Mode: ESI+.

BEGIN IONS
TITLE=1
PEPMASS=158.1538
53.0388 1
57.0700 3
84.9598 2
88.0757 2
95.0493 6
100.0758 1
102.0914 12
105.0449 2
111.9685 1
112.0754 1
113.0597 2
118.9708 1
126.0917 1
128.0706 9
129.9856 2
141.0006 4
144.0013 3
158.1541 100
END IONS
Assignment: Tentative composition C9H20NO+. Retention 582 s.

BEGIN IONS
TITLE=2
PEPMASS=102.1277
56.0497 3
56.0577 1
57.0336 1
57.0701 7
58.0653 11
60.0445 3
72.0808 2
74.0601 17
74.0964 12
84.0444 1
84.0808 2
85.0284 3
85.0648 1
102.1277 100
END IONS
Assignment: Peaks explained: 74.0964 C4H12N+, 72.0808 C4H10N+, 58.0653 C3H8N+, 57.0701 C4H9+. The ion is C6H16N+. Class: Organonitrogen compounds. Confidence 1.00. Retention 580 s.

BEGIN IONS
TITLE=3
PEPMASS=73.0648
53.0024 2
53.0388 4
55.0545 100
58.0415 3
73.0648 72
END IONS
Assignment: C4H9O+; most likely C4H8O as [M+H]+. No structure assigned. Class: Organooxygen compounds. Confidence 0.95. Retention 584 s.
Structure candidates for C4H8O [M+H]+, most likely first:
- Butanone, CCC(C)=O, p=0.47
- 2-methylpropanal, CC(C)C=O, p=0.11
- none of these, p=0.42

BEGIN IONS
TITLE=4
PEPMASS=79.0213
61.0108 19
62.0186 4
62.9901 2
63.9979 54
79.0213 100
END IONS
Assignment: Best structure, with high confidence: Dimethyl sulfoxide, C[S+](C)[O-] (C2H6OS, [M+H]+). Confidence 0.90. Retention 581 s.
Structure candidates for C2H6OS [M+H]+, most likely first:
- Dimethyl sulfoxide, C[S+](C)[O-], p=0.90
- none of these, p=0.10

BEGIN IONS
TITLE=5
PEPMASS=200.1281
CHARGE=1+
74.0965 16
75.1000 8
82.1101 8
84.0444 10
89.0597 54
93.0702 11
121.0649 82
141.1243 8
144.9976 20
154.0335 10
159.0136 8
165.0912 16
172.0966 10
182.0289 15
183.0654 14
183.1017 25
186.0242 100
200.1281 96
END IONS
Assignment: The ion is C10H18NO3+. Another ion of the same compound would help confirm this. Confidence 0.94. Retention 583 s.

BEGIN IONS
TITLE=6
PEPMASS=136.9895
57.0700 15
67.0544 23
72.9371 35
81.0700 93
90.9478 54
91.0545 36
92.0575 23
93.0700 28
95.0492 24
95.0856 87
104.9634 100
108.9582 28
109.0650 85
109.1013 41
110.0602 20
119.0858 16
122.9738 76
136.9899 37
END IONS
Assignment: Probably not a sample metabolite as such: iron adduct ion, FeC2H9O3+. Confidence 0.97. Retention 581 s.

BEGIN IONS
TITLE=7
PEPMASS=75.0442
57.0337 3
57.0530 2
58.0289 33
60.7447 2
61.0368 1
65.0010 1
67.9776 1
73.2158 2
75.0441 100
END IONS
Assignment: C3H7O2+; most likely C3H6O2 as [M+H]+. No structure assigned. Retention 578 s.

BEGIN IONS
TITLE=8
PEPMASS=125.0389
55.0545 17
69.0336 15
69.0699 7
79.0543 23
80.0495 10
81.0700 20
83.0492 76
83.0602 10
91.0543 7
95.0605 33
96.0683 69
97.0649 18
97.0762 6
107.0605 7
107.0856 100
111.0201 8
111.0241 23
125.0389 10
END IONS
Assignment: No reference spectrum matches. Formula: undetermined. Retention 583 s.

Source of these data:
Mass spectrometer: Q Exactive HF
Extract: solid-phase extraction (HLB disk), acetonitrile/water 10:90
Setting: river, Luxembourg monitoring
Material: river surface water
Method: LC-HRMS Q Exactive HF, positive mode
Data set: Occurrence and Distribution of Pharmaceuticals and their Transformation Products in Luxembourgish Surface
